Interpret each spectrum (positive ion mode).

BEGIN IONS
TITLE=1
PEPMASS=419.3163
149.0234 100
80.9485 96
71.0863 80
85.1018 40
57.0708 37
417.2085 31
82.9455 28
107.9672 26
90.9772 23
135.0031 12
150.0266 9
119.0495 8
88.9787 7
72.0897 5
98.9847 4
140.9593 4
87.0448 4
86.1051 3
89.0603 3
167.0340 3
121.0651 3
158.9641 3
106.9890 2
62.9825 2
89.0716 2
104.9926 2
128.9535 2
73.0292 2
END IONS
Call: Fragments with one fitting formula: 85.1018 C6H13+, 71.0863 C5H11+. Observed at 2.1 min.

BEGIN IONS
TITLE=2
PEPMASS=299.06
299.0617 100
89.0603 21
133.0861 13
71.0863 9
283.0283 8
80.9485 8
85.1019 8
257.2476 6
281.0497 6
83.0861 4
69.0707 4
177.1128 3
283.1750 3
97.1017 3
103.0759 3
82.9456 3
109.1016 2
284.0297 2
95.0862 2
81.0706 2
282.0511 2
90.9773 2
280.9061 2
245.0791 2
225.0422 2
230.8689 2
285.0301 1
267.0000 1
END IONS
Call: Fragments with one fitting formula: 109.1016 C8H13+, 103.0759 C5H11O2+, 97.1017 C7H13+, 95.0862 C7H11+, 89.0603 C4H9O2+, 85.1019 C6H13+, 83.0861 C6H11+, 81.0706 C6H9+, 71.0863 C5H11+, 69.0707 C5H9+. Commonly read as 89.0603 (polyethylene glycol unit), though other structures fit. Observed at 2.1 min.

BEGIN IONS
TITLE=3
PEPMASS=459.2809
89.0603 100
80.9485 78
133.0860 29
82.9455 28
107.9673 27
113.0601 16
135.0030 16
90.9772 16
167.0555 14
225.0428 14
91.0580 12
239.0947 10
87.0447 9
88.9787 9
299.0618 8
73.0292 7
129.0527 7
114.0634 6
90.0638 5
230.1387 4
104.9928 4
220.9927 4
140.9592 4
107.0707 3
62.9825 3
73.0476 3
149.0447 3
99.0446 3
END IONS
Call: Fragments with one fitting formula: 113.0601 C6H9O2+, 89.0603 C4H9O2+, 87.0447 C4H7O2+, 73.0292 C3H5O2+. Commonly read as 89.0603 (polyethylene glycol unit), though other structures fit. Observed at 2.1 min.

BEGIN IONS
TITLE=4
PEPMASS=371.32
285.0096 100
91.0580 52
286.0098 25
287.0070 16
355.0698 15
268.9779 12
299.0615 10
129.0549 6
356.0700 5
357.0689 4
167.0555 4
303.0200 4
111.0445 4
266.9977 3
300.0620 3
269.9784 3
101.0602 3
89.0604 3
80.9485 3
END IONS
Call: Reads as siloxane background ion. Observed at 2.2 min.

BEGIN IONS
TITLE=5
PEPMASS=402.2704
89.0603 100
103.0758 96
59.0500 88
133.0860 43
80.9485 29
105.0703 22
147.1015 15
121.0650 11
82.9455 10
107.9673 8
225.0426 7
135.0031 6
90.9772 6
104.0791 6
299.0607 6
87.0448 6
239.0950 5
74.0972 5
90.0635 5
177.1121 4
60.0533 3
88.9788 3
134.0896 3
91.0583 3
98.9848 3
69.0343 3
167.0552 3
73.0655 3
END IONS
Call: Fragments with one fitting formula: 121.0650 C8H9O+, 105.0703 C8H9+, 103.0758 C5H11O2+, 89.0603 C4H9O2+, 87.0448 C4H7O2+, 59.0500 C3H7O+. Commonly read as 89.0603 (polyethylene glycol unit), though other structures fit. Observed at 2.2 min.

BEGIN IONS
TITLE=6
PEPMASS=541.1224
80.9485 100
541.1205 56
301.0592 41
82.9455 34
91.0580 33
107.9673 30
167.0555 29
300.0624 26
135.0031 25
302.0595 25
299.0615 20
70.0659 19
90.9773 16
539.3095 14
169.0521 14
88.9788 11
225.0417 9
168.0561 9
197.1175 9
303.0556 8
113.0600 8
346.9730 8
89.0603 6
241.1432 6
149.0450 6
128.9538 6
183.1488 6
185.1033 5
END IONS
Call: Fragments with one fitting formula: 149.0450 C5H9O5+, 113.0600 C6H9O2+, 89.0603 C4H9O2+, 70.0659 C4H8N+. Commonly read as 70.0659 (proline immonium), though other structures fit. Observed at 2.2 min.

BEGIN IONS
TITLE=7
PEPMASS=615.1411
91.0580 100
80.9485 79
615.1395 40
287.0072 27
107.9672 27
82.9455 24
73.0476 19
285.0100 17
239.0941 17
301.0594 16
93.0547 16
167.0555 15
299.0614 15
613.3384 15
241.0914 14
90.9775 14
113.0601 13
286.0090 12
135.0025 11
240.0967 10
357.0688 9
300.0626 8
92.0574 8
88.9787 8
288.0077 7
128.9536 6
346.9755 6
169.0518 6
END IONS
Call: Fragments with one fitting formula: 169.0518 C9H5N4+, 113.0601 C6H9O2+, 93.0547 C3H9O3+. Observed at 2.2 min.

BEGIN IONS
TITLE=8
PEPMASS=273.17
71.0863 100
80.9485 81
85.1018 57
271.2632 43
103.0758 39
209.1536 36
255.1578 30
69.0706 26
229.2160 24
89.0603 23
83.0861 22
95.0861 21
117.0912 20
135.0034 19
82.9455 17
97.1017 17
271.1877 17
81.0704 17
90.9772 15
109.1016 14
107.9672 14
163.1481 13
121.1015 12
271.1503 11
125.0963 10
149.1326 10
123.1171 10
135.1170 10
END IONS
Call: Fragments with one fitting formula: 149.1326 C11H17+, 135.1170 C10H15+, 125.0963 C8H13O+, 123.1171 C9H15+, 121.1015 C9H13+, 117.0912 C6H13O2+, 109.1016 C8H13+, 103.0758 C5H11O2+, 97.1017 C7H13+, 95.0861 C7H11+, 89.0603 C4H9O2+, 85.1018 C6H13+, 83.0861 C6H11+, 81.0704 C6H9+, 71.0863 C5H11+, 69.0706 C5H9+. Commonly read as 89.0603 (polyethylene glycol unit), though other structures fit. Observed at 2.2 min.

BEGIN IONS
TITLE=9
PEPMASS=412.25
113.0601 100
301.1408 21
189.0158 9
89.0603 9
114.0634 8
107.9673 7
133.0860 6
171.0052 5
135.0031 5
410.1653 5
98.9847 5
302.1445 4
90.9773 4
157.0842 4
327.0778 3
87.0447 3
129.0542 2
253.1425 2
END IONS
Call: Fragments with one fitting formula: 113.0601 C6H9O2+, 89.0603 C4H9O2+. Observed at 2.2 min.

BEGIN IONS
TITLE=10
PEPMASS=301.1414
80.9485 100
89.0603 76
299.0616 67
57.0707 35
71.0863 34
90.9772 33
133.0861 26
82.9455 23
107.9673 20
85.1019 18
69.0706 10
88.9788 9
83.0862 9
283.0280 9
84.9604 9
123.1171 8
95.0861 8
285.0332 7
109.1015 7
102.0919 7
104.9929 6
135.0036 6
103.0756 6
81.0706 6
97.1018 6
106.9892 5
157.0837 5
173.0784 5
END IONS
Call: Fragments with one fitting formula: 123.1171 C9H15+, 109.1015 C8H13+, 103.0756 C5H11O2+, 102.0919 C5H12NO+, 97.1018 C7H13+, 95.0861 C7H11+, 89.0603 C4H9O2+, 85.1019 C6H13+, 83.0862 C6H11+, 81.0706 C6H9+, 71.0863 C5H11+, 69.0706 C5H9+. Commonly read as 89.0603 (polyethylene glycol unit), though other structures fit. Observed at 2.2 min.

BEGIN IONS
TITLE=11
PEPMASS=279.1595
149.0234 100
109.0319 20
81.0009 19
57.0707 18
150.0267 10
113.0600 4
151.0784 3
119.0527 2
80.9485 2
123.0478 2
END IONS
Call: No annotation. Observed at 2.2 min.

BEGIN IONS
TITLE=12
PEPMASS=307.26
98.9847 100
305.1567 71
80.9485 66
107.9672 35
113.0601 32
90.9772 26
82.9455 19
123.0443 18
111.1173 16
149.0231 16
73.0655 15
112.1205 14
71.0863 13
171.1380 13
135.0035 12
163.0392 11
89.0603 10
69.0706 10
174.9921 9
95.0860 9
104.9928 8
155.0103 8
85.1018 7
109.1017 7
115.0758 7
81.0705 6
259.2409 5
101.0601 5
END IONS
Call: Fragments with one fitting formula: 115.0758 C6H11O2+, 111.1173 C8H15+, 95.0860 C7H11+, 89.0603 C4H9O2+, 85.1018 C6H13+, 81.0705 C6H9+, 73.0655 C4H9O+, 71.0863 C5H11+, 69.0706 C5H9+. Observed at 2.2 min.

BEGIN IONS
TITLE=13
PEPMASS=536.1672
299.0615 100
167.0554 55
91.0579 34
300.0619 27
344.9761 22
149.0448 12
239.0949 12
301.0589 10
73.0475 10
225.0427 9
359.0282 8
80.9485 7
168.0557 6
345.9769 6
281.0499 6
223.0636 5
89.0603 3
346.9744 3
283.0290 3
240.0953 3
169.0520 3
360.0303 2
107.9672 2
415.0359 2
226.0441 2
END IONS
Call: Reads as siloxane background ion. Observed at 2.2 min.

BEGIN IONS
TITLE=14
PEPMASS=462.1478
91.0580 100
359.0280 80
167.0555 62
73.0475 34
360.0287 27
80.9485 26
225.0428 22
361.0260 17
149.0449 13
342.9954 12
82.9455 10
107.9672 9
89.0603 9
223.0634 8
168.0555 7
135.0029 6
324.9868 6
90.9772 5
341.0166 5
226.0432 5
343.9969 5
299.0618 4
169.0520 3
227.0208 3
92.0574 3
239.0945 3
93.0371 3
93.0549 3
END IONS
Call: Reads as siloxane background ion. Observed at 2.2 min.

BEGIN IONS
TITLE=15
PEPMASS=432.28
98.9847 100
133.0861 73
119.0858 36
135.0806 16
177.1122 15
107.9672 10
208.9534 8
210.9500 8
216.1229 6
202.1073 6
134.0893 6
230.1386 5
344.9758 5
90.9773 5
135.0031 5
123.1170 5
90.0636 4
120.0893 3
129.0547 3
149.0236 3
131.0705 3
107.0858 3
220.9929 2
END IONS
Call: Fragments with one fitting formula: 119.0858 C9H11+. Observed at 2.2 min.

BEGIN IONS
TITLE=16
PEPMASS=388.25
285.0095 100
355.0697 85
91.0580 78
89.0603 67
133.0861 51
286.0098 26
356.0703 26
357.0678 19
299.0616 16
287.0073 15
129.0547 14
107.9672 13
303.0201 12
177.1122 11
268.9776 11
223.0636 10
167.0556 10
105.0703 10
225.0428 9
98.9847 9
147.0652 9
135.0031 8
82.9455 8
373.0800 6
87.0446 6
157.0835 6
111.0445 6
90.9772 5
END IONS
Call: Likely magnesium adduct ion: MgC14H37N4O5Na+. Observed at 2.2 min.

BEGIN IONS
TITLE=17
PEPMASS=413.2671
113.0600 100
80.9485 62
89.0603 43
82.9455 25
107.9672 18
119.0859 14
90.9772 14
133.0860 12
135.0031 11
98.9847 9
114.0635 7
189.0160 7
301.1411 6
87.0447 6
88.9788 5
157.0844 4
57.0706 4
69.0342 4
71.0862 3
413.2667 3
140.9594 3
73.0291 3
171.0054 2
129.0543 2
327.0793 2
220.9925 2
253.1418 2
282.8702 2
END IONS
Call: Fragments with one fitting formula: 119.0859 C9H11+, 113.0600 C6H9O2+, 89.0603 C4H9O2+, 87.0447 C4H7O2+. Commonly read as 89.0603 (polyethylene glycol unit), though other structures fit. Observed at 2.2 min.

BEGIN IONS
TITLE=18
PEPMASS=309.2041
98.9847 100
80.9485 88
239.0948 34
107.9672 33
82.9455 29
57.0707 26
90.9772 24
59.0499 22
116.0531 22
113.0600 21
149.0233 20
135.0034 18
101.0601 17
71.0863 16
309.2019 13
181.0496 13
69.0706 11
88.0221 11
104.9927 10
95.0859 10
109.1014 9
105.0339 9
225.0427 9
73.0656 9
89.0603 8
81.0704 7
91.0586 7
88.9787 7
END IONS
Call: Fragments with one fitting formula: 113.0600 C6H9O2+, 109.1014 C8H13+, 101.0601 C5H9O2+, 95.0859 C7H11+, 89.0603 C4H9O2+, 81.0704 C6H9+, 73.0656 C4H9O+, 71.0863 C5H11+, 69.0706 C5H9+, 59.0499 C3H7O+. Observed at 2.2 min.

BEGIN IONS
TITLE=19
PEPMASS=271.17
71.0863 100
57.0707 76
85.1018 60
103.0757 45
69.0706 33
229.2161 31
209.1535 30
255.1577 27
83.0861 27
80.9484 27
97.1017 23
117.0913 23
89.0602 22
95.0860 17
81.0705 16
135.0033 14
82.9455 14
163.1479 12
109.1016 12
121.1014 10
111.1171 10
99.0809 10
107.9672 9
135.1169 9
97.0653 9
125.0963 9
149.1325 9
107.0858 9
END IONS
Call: Fragments with one fitting formula: 135.1169 C10H15+, 125.0963 C8H13O+, 121.1014 C9H13+, 111.1171 C8H15+, 109.1016 C8H13+, 107.0858 C8H11+, 99.0809 C6H11O+, 97.1017 C7H13+, 97.0653 C6H9O+, 95.0860 C7H11+, 89.0602 C4H9O2+, 85.1018 C6H13+, 83.0861 C6H11+, 81.0705 C6H9+, 71.0863 C5H11+, 69.0706 C5H9+, 57.0707 C4H9+. Commonly read as 89.0602 (polyethylene glycol unit), though other structures fit. Observed at 2.2 min.

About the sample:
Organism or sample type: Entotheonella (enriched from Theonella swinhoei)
Mass spectrometer: Q Exactive
Data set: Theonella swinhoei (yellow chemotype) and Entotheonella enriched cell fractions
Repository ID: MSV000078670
